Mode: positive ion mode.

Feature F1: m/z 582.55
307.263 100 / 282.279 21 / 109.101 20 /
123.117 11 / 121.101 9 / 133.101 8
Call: Low-mass fragments fit 133.101 C10H13+, 123.117 C9H15+, 109.101 C8H13+. It comes off at 9.4 min.

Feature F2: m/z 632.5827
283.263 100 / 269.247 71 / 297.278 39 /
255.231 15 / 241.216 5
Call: No confident match or formula. It comes off at 9.3 min.

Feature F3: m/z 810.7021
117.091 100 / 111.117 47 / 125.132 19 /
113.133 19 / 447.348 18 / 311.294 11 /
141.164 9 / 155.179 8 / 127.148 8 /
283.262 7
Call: Low-mass fragments fit 155.179 C11H23+, 141.164 C10H21+, 127.148 C9H19+, 125.132 C9H17+, 117.091 C6H13O2+, 113.133 C8H17+, 111.117 C8H15+. It comes off at 9.2 min.

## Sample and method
The study covers: Homo sapiens, Felis catus
Instrument: qExactive
Study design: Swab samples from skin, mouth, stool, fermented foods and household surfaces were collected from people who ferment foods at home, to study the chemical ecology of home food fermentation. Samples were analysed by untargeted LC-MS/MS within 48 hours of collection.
Extract: 70% methanol swab extract
Method: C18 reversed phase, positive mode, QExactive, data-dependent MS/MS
Study: Fermentation Festival Samples GNPS
